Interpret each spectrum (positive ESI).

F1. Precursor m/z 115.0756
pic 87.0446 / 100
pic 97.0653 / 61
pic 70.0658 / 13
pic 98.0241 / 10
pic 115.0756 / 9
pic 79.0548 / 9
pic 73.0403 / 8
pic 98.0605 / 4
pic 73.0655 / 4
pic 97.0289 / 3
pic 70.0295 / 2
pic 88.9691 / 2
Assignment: Mass differences fit H2O to 97.0653, C2H4 to 87.0446. Low-mass fragments fit 97.0653 C6H9O+, 87.0446 C4H7O2+, 73.0403 C2H5N2O+, 70.0658 C4H8N+. No formula scored well. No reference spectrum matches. Observed at 344 s.

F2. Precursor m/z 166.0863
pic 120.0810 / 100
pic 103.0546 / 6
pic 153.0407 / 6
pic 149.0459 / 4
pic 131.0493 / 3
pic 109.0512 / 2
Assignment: Likely Phenylalanine, NC(Cc1ccccc1)C(=O)O or a close isomer (C9H11NO2, [M+H]+). Observed at 348 s.
Ranked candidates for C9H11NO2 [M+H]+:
- Phenylalanine, NC(Cc1ccccc1)C(=O)O 0.23
- something else 0.77
Annotated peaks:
- 120.0810 C8H10N+ loss of CH2O2
- 103.0546 C8H7+ loss of CH5NO2

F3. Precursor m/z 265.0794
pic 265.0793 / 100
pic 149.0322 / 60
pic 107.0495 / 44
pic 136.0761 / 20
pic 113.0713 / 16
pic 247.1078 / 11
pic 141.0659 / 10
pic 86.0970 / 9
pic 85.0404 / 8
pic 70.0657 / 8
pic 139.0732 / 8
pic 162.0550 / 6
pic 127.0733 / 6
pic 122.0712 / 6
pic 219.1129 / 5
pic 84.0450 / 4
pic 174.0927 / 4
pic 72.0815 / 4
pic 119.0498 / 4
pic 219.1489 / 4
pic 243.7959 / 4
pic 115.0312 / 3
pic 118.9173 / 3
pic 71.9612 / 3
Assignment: Likely Thymidine, Cc1cn(C2CC(O)C(CO)O2)c(=O)[nH]c1=O or a close isomer (C10H14N2O5, [M+Na]+). Observed at 351 s.
Ranked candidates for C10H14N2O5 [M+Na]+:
- Thymidine, Cc1cn(C2CC(O)C(CO)O2)c(=O)[nH]c1=O 0.35
- Cc1cn(C2OCC(O)C2CO)c(=O)nc1O 0.03
- something else 0.62
Annotated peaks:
- 265.0793 C10H14N2NaO5+ (precursor)
- 162.0550 C9H8NO2+
- 149.0322 C5H6N2NaO2+
- 141.0659 C6H9N2O2+
- 139.0732 C6H12NaO2+
- 136.0761 C8H10NO+
- 119.0498 C8H7O+
- 113.0713 C5H9N2O+
- 107.0495 C7H7O+
- 86.0970 C5H12N+
- 85.0404 C3H5N2O+
- 84.0450 C4H6NO+
- 72.0815 C4H10N+
- 70.0657 C4H8N+

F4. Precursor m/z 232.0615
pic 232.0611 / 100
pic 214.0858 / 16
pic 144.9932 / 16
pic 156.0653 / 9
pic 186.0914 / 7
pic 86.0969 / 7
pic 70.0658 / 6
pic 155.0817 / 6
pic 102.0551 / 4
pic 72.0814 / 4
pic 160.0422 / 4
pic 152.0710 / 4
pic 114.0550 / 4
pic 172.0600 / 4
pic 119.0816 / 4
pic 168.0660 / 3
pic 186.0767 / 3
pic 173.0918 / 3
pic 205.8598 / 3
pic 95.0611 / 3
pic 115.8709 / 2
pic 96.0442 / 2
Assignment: Low-mass fragments fit 168.0660 C8H10NO3+, 155.0817 C7H11N2O2+, 152.0710 C8H10NO2+, 96.0442 C5H6NO+, 95.0611 C5H7N2+. No formula scored well. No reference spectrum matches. Observed at 351 s.

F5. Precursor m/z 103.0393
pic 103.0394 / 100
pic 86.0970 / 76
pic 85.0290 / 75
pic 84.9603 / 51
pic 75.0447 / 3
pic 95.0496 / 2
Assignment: Mass differences fit H2O to 85.0290. Low-mass fragments fit 85.0290 C4H5O2+. No formula scored well. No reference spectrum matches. Observed at 355 s.

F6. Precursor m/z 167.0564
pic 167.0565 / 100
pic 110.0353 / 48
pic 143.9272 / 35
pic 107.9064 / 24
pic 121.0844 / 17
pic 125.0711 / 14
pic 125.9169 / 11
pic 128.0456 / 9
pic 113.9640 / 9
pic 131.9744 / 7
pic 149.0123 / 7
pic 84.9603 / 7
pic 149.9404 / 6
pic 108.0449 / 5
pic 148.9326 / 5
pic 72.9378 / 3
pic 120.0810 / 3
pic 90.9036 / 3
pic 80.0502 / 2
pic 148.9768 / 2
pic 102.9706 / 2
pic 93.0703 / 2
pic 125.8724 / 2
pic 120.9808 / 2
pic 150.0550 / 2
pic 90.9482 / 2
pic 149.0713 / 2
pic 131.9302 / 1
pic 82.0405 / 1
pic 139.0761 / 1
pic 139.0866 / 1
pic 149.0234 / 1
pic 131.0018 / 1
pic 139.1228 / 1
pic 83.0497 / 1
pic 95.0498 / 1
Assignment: [M+H]+ of C6H6N4O2; best candidate, uncertain: 1-Methylxanthine, Cn1c(=O)[nH]c2nc[nH]c2c1=O. Observed at 362 s.

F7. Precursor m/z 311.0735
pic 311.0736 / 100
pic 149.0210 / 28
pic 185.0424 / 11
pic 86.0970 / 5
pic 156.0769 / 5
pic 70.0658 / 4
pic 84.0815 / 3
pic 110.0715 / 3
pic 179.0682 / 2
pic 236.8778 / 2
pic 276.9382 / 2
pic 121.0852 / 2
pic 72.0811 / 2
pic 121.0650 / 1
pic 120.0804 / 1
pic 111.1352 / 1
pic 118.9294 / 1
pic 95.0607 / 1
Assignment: Mass differences fit C6H10O5 to 149.0210. Tentative formulas, best first: C10H11N6O6+ (score 0.59, explains 77%). The first would be C10H10N6O6 as [M+H]+. Under C10H11N6O6+: assigned ions: 179.0682 C6H7N6O+, 110.0715 C5H8N3+, 95.0607 C5H7N2+, 70.0658 C4H8N+. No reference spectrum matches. Observed at 364 s.

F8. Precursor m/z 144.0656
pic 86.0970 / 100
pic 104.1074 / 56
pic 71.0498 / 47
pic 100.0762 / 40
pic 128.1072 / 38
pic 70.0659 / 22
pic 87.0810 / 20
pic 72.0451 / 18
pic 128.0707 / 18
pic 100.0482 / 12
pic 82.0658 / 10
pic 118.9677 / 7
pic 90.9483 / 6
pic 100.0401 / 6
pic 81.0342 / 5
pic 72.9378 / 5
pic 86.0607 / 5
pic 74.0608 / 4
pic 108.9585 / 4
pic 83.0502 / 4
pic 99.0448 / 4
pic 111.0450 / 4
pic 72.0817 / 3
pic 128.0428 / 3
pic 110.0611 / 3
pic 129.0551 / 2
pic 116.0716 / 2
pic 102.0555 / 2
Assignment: The ion is C6H10NO3+. A better scan would help confirm this. Much of the strong signal is not assigned to this ion. Observed at 370 s.

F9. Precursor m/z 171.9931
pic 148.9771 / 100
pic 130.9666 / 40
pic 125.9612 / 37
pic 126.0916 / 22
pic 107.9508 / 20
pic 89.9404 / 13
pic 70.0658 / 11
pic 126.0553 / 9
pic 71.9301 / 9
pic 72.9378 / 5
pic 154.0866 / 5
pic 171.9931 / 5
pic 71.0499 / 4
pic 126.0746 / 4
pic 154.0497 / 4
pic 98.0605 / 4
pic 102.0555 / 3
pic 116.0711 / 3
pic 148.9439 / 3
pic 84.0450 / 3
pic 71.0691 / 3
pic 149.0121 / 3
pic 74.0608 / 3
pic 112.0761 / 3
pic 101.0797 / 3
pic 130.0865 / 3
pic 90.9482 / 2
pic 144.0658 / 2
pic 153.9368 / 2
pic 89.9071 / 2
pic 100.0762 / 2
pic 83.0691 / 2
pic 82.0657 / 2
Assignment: Likely iron adduct ion: FeC4H8N2O2+. Observed at 372 s.

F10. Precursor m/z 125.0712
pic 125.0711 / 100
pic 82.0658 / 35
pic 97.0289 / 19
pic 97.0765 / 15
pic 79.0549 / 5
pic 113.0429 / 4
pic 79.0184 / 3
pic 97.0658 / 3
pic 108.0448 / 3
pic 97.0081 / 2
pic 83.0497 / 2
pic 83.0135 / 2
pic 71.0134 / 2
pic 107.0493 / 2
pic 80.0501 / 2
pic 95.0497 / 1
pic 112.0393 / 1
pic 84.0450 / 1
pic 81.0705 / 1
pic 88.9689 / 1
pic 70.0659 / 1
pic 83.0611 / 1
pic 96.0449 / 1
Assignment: Likely formula C6H8N2O ([M+H]+, ion C6H9N2O+). Observed at 372 s.
Ranked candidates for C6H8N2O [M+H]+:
- 4,6-dimethyl-1H-pyrimidin-2-one, Cc1cc(C)[nH]c(=O)n1 0.14
- something else 0.86
Annotated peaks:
- 125.0711 C6H9N2O+ (precursor)
- 108.0448 C6H6NO+ loss of NH3
- 97.0765 C5H9N2+ loss of CO
- 83.0497 C5H7O+ loss of CH2N2
- 82.0658 C5H8N+ loss of HNCO
- 80.0501 C5H6N+ loss of CH3NO
- 79.0184 C5H3O+ loss of CH6N2

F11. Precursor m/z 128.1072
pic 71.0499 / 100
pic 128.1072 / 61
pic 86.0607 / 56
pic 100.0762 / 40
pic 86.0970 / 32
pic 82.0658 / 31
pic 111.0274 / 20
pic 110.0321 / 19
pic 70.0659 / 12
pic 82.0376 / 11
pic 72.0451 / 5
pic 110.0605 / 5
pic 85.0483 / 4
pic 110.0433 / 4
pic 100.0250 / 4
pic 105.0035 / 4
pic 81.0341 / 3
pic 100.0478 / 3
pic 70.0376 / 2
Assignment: Likely formula C7H13NO ([M+H]+, ion C7H14NO+). Observed at 373 s.
Annotated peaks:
- 128.1072 C7H14NO+ (precursor)
- 100.0762 C5H10NO+ loss of C2H4
- 86.0970 C5H12N+ loss of C2H2O
- 86.0607 C4H8NO+ loss of C3H6
- 82.0658 C5H8N+ loss of C2H6O
- 72.0451 C3H6NO+ loss of C4H8
- 71.0499 C4H7O+ loss of C3H7N
- 70.0659 C4H8N+ loss of C3H6O

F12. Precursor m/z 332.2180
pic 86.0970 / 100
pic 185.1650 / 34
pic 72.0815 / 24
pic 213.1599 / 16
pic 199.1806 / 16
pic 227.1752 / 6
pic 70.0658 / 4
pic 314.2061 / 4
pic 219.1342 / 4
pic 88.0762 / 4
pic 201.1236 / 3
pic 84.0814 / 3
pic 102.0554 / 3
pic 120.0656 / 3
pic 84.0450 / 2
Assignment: Likely formula C15H29N3O5 ([M+H]+, ion C15H30N3O5+). Observed at 375 s.
Ranked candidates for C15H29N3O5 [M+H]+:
- Ile-Ile-Ser, CCC(C)C(N)C(=O)NC(C(=O)NC(CO)C(=O)O)C(C)CC 0.09
- Ile-Leu-Ser, CCC(C)C(N)C(=O)NC(CC(C)C)C(=O)NC(CO)C(=O)O 0.08
- Leu-Ile-Ser, CCC(C)C(NC(=O)C(N)CC(C)C)C(=O)NC(CO)C(=O)O 0.07
- Leu-Leu-Ser, CC(C)CC(N)C(=O)NC(CC(C)C)C(=O)NC(CO)C(=O)O 0.05
- something else 0.71
Annotated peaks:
- 227.1752 C12H23N2O2+
- 213.1599 C11H21N2O2+
- 199.1806 C11H23N2O+
- 185.1650 C10H21N2O+
- 86.0970 C5H12N+
- 72.0815 C4H10N+
- 70.0658 C4H8N+

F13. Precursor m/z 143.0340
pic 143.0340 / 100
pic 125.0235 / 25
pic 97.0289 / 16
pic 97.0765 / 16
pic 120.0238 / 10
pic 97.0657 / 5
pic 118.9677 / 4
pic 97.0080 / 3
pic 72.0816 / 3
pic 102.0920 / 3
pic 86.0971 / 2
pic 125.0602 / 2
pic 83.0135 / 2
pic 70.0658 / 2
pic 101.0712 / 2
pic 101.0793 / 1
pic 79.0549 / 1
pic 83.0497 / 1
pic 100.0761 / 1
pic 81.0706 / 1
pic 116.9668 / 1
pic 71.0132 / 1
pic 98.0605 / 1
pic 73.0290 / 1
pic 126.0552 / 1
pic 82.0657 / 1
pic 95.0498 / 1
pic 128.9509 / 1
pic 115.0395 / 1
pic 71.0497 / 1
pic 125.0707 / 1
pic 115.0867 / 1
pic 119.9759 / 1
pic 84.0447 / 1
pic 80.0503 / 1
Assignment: Likely formula C6H6O4 ([M+H]+, ion C6H7O4+). Observed at 376 s.

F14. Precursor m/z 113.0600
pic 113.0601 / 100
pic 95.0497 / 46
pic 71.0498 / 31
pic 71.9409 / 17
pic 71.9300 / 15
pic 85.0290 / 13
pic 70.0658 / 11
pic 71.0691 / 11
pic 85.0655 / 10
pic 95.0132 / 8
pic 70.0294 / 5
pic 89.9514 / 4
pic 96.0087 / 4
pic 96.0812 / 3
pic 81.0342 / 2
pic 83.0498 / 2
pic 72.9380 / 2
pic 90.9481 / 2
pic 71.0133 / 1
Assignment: Mass differences fit H2O to 95.0497, CO to 85.0655, C2H4 to 85.0290, C2H2O to 71.0498. Low-mass fragments fit 95.0497 C6H7O+, 85.0655 C5H9O+, 85.0290 C4H5O2+, 71.0498 C4H7O+, 70.0294 C3H4NO+. No formula scored well. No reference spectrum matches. Observed at 378 s.

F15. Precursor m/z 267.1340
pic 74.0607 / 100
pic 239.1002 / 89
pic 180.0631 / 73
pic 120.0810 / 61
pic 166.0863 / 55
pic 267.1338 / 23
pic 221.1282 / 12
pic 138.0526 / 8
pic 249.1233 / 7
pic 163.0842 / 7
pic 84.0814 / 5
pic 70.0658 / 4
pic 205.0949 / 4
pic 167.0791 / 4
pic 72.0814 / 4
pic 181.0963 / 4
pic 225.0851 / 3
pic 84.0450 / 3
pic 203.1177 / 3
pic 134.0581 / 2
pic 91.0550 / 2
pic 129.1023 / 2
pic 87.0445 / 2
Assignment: Likely H-Thr-Phe-OH, CC(O)C(N)C(=O)NC(Cc1ccccc1)C(=O)O or a close isomer (C13H18N2O4, [M+H]+). Observed at 378 s.
Ranked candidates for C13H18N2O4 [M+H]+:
- H-Thr-Phe-OH, CC(O)C(N)C(=O)NC(Cc1ccccc1)C(=O)O 0.75
- something else 0.25
Annotated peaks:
- 267.1338 C13H19N2O4+ (precursor)
- 249.1233 C13H17N2O3+ loss of H2O
- 221.1282 C12H17N2O2+ loss of CH2O2
- 166.0863 C9H12NO2+
- 120.0810 C8H10N+
- 84.0814 C5H10N+
- 74.0607 C3H8NO+
- 70.0658 C4H8N+

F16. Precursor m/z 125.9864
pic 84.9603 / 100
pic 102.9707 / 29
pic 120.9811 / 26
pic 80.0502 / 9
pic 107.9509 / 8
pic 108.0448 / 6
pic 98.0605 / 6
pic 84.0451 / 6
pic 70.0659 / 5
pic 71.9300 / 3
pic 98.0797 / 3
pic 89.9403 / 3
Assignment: Likely calcium adduct ion: CaC3H4NO2+. Observed at 381 s.

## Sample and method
Study design: Streptomyces clavuligerus wild type and strains overexpressing frr, rpsL or rpsL variants (K88E, L90K, R94G) were grown on solid media and extracted with methanol or ethyl acetate. Untargeted LC-MS/MS and molecular networking were used to find specialized metabolites, including ones from silent gene clusters.
Run type: blank
Project: Streptomyces clavuligerus Lab
Accession: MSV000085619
